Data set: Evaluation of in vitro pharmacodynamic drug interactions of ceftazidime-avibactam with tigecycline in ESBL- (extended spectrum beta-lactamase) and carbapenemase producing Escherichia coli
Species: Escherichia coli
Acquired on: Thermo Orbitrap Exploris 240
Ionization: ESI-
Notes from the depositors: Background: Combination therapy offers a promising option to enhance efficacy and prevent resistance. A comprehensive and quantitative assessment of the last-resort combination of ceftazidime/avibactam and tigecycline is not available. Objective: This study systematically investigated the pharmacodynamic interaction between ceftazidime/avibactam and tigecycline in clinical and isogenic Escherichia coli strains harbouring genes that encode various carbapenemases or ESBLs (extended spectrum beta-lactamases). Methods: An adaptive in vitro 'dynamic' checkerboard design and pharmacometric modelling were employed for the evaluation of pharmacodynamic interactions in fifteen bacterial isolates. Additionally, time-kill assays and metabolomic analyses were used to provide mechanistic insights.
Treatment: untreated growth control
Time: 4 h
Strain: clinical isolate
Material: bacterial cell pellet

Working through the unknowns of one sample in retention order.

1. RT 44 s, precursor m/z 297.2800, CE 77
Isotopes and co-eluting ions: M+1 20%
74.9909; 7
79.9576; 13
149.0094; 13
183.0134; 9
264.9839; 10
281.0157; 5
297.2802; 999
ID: The ion is C19H37O2-.

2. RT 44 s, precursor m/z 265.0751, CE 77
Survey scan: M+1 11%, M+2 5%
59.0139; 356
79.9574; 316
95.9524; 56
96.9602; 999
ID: Ion formula probably C10H17O6S-.
Peak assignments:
  59.0139 C2H3O2-
  96.9602 HO4S-

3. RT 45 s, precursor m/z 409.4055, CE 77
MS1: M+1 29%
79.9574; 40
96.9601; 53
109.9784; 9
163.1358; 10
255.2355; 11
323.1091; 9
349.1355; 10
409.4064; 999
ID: Ion formula probably C27H53O2-.

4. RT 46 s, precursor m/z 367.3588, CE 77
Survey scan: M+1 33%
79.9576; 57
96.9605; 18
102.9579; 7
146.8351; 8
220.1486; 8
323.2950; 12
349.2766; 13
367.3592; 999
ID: Ion formula probably C24H47O2-. A better scan would help confirm this.

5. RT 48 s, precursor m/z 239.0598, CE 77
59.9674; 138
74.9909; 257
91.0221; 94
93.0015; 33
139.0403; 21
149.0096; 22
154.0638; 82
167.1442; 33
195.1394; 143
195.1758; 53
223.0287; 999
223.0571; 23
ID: Formula candidates: C8H15O6S- (70% of fragment height). The first would be C8H16O6S as [M-H]-. Assuming C8H15O6S-: assigned ions: 223.0287 C7H11O6S-, 91.0221 C3H7OS-, 74.9909 C2H3OS-. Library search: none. The spectrum may be mixed.

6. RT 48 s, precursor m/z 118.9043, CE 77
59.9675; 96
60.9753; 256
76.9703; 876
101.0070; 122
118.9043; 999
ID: Reads as inorganic or metal-containing ion.

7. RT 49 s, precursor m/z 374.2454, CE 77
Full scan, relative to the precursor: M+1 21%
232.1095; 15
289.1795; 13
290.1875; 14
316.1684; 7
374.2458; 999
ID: [M-H]- of C21H33N3O3; best candidate, uncertain: CC(C)(C)C(=O)Nc1cc(NC(=O)C(C)(C)C)cc(NC(=O)C(C)(C)C)c1. Likely class: Benzene and substituted derivatives.
Structure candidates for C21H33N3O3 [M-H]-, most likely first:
  55% CC(C)(C)C(=O)Nc1cc(NC(=O)C(C)(C)C)cc(NC(=O)C(C)(C)C)c1
  45% something else
Peak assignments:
  232.1095 C12H14N3O2-
  289.1795 C16H23N3O2-•
  290.1875 C16H24N3O2- (C5H8O lost)
  374.2458 C21H32N3O3- (precursor)

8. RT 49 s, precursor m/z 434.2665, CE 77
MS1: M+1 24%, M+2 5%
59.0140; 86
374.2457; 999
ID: Ion formula probably C23H36N3O5-.
Peak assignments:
  59.0140 C2H3O2-
  374.2457 C21H32N3O3- (C2H4O2 lost)

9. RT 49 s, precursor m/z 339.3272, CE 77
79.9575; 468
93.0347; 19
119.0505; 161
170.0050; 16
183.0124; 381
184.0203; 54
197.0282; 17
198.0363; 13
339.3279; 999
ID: Ion formula probably C22H43O2-. The spectrum may be mixed.

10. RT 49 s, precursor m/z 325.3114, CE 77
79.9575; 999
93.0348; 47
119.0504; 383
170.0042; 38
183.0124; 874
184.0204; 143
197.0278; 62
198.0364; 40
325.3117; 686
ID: Ion formula probably C21H41O2-. The spectrum may be mixed.

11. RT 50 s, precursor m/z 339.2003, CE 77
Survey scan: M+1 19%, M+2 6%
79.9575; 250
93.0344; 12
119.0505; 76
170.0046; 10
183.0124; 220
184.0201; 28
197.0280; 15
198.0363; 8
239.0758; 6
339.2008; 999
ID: Reads as calcium adduct ion (CaC13H35N2O3S-).

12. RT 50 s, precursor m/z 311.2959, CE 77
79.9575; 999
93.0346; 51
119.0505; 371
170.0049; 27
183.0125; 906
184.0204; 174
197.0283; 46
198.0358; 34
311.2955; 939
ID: C20H39O2-; most likely C20H40O2 as [M-H]-. No structure assigned. The spectrum may be mixed.

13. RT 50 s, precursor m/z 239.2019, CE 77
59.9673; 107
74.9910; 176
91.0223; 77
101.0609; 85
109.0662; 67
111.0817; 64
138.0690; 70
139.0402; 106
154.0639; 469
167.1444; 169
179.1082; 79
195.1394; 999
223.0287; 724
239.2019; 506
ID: The ion is C15H27O2-. The spectrum may be mixed.

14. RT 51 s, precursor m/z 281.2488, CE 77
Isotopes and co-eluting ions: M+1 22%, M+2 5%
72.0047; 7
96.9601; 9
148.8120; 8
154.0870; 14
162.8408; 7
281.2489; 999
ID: The ion is C18H33O2-. Possibly formed in the source.

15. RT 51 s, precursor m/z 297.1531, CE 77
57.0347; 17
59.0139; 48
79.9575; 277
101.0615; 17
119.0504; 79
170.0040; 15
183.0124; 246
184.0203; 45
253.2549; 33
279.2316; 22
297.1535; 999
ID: [M-H]- of C16H26O3S; a weak lead is 4-decan-3-ylbenzenesulfonic acid, CCCCCCCC(CC)c1ccc(S(=O)(=O)O)cc1 or something close to it. Likely class: Benzene and substituted derivatives. The spectrum may be mixed.
Structure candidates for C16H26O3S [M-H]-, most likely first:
  26% 4-decan-3-ylbenzenesulfonic acid, CCCCCCCC(CC)c1ccc(S(=O)(=O)O)cc1
  13% 4-decan-5-ylbenzenesulfonic acid, CCCCCC(CCCC)c1ccc(S(=O)(=O)O)cc1
  10% C10-LAS, CCCCCCC(CCC)c1ccc(S(=O)(=O)O)cc1
  9% 4-decan-2-ylbenzenesulfonic acid, CCCCCCCCC(C)c1ccc(S(=O)(=O)O)cc1
  42% something else
Peak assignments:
  57.0347 C3H5O-
  59.0139 C2H3O2-
  101.0615 C5H9O2-
  119.0504 C8H7O-
  183.0124 C8H7O3S-
  184.0203 C8H8O3S-•
  297.1535 C16H25O3S- (precursor)

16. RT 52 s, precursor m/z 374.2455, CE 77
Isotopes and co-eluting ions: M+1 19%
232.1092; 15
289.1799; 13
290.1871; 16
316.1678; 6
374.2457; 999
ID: [M-H]- of C21H33N3O3; best candidate, uncertain: CC(C)(C)C(=O)Nc1cc(NC(=O)C(C)(C)C)cc(NC(=O)C(C)(C)C)c1.
Structure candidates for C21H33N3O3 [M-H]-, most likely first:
  55% CC(C)(C)C(=O)Nc1cc(NC(=O)C(C)(C)C)cc(NC(=O)C(C)(C)C)c1
  45% something else
Peak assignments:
  232.1092 C12H14N3O2-
  289.1799 C16H23N3O2-•
  290.1871 C16H24N3O2- (C5H8O lost)
  316.1678 C17H22N3O3- (C4H10 lost)
  374.2457 C21H32N3O3- (precursor)

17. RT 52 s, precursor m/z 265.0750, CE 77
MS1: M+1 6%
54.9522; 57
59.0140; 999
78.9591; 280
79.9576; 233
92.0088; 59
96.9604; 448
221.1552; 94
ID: Ion formula probably C10H17O6S-.
Peak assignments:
  59.0140 C2H3O2-
  96.9604 HO4S-

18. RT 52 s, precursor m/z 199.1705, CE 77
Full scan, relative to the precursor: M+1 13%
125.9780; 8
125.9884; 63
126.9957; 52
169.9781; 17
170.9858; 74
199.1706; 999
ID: The ion is C12H23O2-.

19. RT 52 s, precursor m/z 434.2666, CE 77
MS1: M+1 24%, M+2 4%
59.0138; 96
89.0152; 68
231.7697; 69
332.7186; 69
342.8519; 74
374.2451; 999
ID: Ion formula probably C23H36N3O5-.
Peak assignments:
  59.0138 C2H3O2-
  374.2451 C21H32N3O3- (C2H4O2 lost)

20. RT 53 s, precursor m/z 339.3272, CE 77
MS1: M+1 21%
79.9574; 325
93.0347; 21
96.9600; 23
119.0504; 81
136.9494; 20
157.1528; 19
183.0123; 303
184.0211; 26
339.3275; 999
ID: Ion formula probably C22H43O2-.

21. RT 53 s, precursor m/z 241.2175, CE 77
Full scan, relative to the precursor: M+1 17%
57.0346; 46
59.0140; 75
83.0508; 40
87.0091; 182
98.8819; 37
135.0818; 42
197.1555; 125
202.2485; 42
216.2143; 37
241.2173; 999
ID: The ion is C15H29O2-. Possibly formed in the source.

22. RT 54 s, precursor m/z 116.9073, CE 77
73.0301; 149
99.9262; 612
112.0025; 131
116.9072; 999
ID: Ion formula probably CCl3-.

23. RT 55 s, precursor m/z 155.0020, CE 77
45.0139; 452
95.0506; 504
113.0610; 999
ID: Ion formula probably C3H7O5S-. A better scan would help confirm this. Some main peaks are unassigned, so the spectrum may be mixed.

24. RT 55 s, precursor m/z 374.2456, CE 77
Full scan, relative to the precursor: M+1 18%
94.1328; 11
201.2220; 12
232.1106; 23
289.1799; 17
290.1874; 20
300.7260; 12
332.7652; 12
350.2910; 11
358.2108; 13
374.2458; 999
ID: Ion formula probably C21H32N3O3-.

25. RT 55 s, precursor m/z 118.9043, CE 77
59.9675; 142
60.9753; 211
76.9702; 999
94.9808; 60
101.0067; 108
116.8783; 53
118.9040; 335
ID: Reads as inorganic or metal-containing ion.

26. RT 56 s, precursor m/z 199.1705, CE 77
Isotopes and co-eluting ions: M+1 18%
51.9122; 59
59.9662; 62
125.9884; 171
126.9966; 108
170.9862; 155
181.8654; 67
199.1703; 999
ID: The ion is C12H23O2-.

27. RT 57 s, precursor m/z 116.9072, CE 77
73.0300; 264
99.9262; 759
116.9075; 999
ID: The ion is CCl3-.

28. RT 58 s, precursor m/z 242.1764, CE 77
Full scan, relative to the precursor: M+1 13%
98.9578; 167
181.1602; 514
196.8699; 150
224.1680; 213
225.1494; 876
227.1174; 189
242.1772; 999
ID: The ion is C13H24NO3-. A better scan would help confirm this.
Structure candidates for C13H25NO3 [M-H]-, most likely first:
  8% 2-amino-4-oxotridecanoic acid, CCCCCCCCCC(=O)CC(N)C(=O)O
  3% 13-amino-13-oxotridecanoic acid, NC(=O)CCCCCCCCCCCC(=O)O (in silico)
  3% 2-amino-8-oxotridecanoic acid, CCCCCC(=O)CCCCCC(N)C(=O)O
  86% something else
Peak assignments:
  181.1602 C12H21O- (CH3NO2 lost)
  225.1494 C13H21O3- (NH3 lost)
  242.1772 C13H24NO3- (precursor)

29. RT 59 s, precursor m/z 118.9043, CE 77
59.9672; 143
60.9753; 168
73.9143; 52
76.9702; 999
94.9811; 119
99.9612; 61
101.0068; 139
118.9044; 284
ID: Reads as inorganic or metal-containing ion.
